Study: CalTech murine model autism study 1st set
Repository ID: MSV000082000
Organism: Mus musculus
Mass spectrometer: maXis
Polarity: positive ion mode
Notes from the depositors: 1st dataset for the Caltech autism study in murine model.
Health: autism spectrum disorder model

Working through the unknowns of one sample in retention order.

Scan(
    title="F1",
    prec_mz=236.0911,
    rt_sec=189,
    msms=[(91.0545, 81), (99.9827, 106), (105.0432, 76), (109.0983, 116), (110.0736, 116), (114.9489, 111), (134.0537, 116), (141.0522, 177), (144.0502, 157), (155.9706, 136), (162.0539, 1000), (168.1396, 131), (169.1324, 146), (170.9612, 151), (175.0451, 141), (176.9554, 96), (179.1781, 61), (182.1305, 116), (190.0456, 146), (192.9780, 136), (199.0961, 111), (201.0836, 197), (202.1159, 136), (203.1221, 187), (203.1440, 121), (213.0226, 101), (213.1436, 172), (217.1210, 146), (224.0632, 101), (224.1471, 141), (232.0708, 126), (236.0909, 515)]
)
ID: Ion formula probably C12H14NO4+. Much of the strong signal is not assigned to this ion.

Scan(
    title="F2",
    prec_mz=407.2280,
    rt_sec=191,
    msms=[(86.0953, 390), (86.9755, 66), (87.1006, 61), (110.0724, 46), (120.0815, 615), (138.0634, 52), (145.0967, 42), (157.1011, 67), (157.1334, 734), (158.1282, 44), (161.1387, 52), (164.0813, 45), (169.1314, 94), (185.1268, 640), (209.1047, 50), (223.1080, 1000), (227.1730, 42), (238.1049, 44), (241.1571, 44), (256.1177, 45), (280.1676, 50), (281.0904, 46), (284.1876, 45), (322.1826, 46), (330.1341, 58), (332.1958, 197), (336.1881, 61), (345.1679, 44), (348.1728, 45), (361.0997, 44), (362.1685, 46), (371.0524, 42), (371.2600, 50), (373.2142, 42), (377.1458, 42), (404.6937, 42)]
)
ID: Ion C20H31N4O5+, likely [M+H]+ of C20H30N4O5; structure open. Likely class: Polypeptides.
Chance of each structure for C20H30N4O5 [M+H]+: CC(C)CC(NC(=O)C(C)N)C(=O)NC(Cc1ccccc1)C(=O)NCC(=O)O (in silico) (0.15) | CCC(C)C(NC(=O)C(C)N)C(=O)NC(Cc1ccccc1)C(=O)NCC(=O)O (in silico) (0.05) | none of these (0.80)
Fragment ions: m/z 362.1685 C18H24N3O5+ loss of C2H7N | m/z 332.1958 C18H26N3O3+ loss of C2H5NO2 | m/z 280.1676 C19H22NO+ | m/z 256.1177 C12H18NO5+ | m/z 241.1571 C17H21O+ | m/z 185.1268 C9H17N2O2+ | m/z 164.0813 C8H10N3O+ | m/z 161.1387 C6H17N4O+ | m/z 158.1282 C7H16N3O+ | m/z 157.1334 C8H17N2O+ | m/z 157.1011 C12H13+ | m/z 145.0967 C6H13N2O2+ | m/z 86.0953 C5H12N+

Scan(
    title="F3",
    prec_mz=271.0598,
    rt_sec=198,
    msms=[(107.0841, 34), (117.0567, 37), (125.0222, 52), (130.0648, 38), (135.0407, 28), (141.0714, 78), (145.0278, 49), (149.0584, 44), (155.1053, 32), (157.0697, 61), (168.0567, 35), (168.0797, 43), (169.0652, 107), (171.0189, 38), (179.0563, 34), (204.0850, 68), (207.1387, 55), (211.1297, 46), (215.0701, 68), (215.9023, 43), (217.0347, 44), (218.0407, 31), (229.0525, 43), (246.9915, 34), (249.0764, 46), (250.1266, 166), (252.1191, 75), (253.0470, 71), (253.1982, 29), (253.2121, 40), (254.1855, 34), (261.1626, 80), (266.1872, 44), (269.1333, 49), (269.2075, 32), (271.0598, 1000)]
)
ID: Ion formula probably C15H11O5+.

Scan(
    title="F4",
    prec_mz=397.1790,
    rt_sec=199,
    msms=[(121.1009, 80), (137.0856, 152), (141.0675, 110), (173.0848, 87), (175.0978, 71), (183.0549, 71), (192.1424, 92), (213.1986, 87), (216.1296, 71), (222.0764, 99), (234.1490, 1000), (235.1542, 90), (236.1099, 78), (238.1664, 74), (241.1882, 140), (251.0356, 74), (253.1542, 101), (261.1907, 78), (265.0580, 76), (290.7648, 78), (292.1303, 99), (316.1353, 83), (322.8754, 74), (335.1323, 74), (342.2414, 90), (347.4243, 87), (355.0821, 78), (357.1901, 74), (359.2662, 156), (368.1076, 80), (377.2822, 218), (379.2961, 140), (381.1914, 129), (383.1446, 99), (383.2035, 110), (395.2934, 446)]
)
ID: Small ions: 121.1009 C9H13+. Formula: undetermined. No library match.

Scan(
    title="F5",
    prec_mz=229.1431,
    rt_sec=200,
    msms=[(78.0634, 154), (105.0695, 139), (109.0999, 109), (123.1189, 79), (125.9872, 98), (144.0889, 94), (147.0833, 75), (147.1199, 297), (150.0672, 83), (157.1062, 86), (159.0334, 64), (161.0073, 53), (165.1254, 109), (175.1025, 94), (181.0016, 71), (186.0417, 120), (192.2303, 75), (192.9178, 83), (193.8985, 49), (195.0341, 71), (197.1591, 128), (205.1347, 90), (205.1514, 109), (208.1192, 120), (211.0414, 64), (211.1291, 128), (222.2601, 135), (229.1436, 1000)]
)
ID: Ion formula probably C12H21O4+.

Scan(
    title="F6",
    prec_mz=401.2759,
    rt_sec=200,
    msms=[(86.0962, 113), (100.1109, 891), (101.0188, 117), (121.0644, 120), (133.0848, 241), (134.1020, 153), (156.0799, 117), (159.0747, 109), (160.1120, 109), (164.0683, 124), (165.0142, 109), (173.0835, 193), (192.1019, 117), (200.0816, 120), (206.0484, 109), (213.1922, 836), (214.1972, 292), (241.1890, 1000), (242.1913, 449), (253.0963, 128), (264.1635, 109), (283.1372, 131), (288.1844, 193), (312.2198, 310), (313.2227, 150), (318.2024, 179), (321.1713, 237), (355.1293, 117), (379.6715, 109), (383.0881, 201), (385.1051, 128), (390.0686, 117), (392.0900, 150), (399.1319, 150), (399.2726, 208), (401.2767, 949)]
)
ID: Small ions: 156.0799 C11H10N+, 121.0644 C8H9O+, 86.0962 C5H12N+. Formula: undetermined. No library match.

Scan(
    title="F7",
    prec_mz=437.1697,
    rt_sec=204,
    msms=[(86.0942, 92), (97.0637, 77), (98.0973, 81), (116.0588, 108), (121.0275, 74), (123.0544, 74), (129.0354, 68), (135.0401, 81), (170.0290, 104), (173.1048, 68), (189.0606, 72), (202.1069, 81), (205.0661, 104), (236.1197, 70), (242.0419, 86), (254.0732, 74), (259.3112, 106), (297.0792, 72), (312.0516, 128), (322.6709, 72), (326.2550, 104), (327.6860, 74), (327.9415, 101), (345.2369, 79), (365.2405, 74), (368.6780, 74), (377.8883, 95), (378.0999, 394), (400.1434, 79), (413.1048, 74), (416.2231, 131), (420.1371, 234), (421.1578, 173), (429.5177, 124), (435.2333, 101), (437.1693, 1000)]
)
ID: Small ions: 123.0544 C6H7N2O+, 121.0275 C7H5O2+. Formula: undetermined. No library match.

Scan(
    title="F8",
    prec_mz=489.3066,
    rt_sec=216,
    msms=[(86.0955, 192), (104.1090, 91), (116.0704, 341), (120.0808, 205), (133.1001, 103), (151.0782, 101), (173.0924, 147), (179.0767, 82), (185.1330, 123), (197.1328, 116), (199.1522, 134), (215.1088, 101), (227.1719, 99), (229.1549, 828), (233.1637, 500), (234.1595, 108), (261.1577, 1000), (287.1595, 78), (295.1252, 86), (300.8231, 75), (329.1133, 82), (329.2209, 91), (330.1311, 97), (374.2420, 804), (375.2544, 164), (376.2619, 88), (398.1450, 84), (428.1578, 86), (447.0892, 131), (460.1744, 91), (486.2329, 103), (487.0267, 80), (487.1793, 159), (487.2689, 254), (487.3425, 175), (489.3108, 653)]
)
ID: Small ions: 133.1001 C10H13+, 116.0704 C5H10NO2+, 86.0955 C5H12N+. Often a marker: 86.0955 (leucine or isoleucine immonium); isomers are possible. Formula: undetermined. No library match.

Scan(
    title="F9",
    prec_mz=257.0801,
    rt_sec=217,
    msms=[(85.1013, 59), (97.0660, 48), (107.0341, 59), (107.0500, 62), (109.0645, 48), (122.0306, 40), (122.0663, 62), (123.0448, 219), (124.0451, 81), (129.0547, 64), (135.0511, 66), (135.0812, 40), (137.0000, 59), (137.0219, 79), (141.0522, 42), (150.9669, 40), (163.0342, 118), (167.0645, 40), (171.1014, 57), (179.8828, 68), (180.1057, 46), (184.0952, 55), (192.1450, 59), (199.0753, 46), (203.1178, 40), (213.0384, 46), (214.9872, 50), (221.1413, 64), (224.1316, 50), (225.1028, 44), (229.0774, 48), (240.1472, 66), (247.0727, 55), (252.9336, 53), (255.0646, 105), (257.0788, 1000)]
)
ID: Ion formula probably C15H13O4+.

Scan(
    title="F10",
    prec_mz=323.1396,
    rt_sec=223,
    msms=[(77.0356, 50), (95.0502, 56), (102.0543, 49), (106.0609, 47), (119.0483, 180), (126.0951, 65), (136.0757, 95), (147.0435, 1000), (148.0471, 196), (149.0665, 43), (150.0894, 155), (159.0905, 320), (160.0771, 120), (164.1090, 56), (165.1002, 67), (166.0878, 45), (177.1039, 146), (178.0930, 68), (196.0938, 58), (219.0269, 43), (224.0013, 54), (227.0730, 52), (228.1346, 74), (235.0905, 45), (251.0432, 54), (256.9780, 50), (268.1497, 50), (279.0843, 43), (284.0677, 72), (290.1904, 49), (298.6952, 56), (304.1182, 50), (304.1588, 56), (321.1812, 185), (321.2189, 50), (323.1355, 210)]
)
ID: Small ions: 159.0905 C10H11N2+, 119.0483 C8H7O+. Often a marker: 159.0905 (tryptophan immonium); isomers are possible. Formula: undetermined. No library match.

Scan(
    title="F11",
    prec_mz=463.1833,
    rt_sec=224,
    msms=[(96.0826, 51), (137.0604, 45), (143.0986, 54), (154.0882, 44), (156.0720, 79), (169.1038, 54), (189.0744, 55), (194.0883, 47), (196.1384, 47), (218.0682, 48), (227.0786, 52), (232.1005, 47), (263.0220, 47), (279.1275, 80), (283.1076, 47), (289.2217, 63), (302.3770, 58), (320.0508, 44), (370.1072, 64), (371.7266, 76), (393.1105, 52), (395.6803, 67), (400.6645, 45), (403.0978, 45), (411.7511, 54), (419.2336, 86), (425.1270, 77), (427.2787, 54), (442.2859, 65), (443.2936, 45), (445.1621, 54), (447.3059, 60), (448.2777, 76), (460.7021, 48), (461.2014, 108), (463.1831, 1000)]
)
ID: Ion formula C24H28N2NaO6+; adduct and structure open. This ion alone may not settle the call.

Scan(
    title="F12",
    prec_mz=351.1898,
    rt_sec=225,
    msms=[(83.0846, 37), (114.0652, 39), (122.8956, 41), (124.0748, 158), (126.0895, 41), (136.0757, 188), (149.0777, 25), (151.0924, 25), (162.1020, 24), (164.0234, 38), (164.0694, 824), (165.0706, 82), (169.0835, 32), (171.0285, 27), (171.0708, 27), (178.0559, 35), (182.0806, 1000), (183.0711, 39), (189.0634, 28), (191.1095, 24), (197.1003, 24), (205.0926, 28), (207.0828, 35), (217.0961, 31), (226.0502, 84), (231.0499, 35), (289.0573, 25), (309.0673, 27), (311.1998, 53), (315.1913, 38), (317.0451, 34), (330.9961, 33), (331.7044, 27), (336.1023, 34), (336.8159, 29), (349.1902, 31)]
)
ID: Ion C18H27N2O5+, likely [M+H]+ of C18H26N2O5; structure open. A better scan would help confirm this.
Chance of each structure for C18H26N2O5 [M+H]+: CN(C)c1ccc(C(=O)OCC(=O)NC2CCCCC(O)C2)cc1O (in silico) (0.11) | none of these (0.89)
Fragment ions: m/z 182.0806 C9H12NO3+ | m/z 164.0694 C9H10NO2+ | m/z 136.0757 C8H10NO+ | m/z 124.0748 C7H10NO+

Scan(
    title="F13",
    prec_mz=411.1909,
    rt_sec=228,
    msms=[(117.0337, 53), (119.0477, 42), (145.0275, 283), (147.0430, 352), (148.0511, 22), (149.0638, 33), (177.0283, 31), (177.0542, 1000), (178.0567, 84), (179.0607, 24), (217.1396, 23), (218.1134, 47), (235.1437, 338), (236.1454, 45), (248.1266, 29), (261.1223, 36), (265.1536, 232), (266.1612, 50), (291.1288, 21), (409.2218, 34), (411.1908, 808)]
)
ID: Likely COc1cc(C=CC(=O)NCCCCNC(=O)C=Cc2ccc(O)cc2)ccc1O (C23H26N2O5, [M+H]+). Likely class: Cinnamic acids and derivatives.
Chance of each structure for C23H26N2O5 [M+H]+: COc1cc(C=CC(=O)NCCCCNC(=O)C=Cc2ccc(O)cc2)ccc1O (0.70) | Coumaroyl feruloylputrescine, COc1cc(C=CC(=O)N(CCCCN)C(=O)C=Cc2ccc(O)cc2)ccc1O (0.04) | none of these (0.26)
Fragment ions: m/z 411.1908 C23H27N2O5+ precursor | m/z 265.1536 C14H21N2O3+ | m/z 235.1437 C13H19N2O2+ (piece *NCCCCNC(=O)C=Cc1ccc(O)cc1) | m/z 177.0542 C10H9O3+ feruloyl acylium | m/z 147.0430 C9H7O2+ coumaroyl acylium | m/z 145.0275 C9H5O2+ | m/z 119.0477 C8H7O+ (piece *C=Cc1ccc(O)cc1) | m/z 117.0337 C8H5O+

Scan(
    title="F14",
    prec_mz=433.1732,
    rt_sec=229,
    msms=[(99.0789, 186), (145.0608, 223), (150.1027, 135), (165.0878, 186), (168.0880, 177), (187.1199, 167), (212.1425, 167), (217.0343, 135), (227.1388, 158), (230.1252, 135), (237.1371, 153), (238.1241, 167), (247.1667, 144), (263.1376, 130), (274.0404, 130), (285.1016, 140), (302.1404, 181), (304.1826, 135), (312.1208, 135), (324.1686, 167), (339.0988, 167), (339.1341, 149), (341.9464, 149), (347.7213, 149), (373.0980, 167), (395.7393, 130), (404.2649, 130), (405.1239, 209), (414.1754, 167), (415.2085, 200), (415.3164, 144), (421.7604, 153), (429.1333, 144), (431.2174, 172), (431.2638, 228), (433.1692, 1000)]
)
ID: Ion formula C23H26N2NaO5+; adduct and structure open. This ion alone may not settle the call.

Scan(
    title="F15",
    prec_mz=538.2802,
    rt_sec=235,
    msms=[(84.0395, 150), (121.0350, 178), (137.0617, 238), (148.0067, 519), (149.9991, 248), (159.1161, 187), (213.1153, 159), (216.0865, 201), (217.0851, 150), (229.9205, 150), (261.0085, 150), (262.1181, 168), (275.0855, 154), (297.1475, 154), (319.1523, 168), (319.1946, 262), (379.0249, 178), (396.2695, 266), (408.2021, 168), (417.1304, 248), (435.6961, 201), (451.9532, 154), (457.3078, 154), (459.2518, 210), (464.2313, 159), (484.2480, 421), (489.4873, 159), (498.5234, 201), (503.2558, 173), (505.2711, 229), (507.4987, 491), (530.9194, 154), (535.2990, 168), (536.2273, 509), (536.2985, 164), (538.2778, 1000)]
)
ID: Ion formula probably C26H45NNaO7S+.
